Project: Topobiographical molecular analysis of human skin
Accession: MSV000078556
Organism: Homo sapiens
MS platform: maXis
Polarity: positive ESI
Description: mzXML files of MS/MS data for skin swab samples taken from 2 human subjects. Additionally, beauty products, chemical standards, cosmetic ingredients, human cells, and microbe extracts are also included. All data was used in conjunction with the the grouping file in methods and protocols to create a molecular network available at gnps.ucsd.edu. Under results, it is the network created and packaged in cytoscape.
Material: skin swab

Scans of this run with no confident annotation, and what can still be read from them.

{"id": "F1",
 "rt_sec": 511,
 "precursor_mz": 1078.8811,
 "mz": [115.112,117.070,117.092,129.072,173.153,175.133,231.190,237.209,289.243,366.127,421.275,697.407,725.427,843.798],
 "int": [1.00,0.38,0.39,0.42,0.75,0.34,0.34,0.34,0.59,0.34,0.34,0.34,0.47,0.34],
 "assignment": ["C7H15O+","C9H9+","","","C10H21O2+","C9H19O3+","","","","C28H16N+","","","",""]}
Call: Tentative composition C71H116NO6+. Confidence 0.75.

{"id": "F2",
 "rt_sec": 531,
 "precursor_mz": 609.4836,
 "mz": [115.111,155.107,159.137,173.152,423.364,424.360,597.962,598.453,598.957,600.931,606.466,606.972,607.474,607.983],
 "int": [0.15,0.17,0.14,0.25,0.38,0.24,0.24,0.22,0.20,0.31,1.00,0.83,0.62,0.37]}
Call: Tentative composition C35H65N2O6+. This ion alone may not settle the call.

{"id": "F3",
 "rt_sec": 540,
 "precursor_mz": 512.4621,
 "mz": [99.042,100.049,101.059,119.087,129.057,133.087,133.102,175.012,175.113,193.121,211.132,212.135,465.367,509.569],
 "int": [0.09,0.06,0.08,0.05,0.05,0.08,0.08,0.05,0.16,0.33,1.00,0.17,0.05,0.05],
 "assignment": ["C5H7O2+","","C5H9O2+","","","","C10H13+","","C12H15O+","C12H17O2+","C12H19O3+","","",""]}
Call: Tentative composition C31H62NO4+. A better scan would help confirm this. Confidence 0.66.

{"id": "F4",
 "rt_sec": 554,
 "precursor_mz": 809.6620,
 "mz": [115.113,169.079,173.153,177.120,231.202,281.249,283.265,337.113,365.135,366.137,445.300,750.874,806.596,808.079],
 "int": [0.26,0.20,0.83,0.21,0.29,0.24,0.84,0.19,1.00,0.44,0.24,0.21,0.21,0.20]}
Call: Tentative composition C56H86N2Na+. This ion alone may not settle the call.

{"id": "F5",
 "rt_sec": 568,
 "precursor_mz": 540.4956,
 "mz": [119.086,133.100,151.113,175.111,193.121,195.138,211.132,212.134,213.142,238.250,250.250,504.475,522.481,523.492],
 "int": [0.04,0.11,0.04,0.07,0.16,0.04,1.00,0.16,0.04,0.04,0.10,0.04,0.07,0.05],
 "assignment": ["C9H11+","C10H13+","","C12H15O+","C12H17O2+","C12H19O2+","C12H19O3+","","","C16H32N+","C17H32N+","","C33H64NO3+ loss of H2O",""]}
Call: Tentative composition C33H66NO4+. A better scan would help confirm this. Confidence 0.83.

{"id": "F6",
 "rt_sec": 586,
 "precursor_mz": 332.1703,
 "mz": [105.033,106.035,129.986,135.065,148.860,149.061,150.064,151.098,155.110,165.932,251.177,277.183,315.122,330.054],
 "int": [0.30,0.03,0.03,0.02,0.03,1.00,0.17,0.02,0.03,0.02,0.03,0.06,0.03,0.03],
 "assignment": ["C7H5O+","","","","","C9H9O2+ loss of C6H17NO5","","","","","","","",""]}
Call: Tentative composition C15H26NO7+. The call may need more than this one scan. Confidence 0.52.
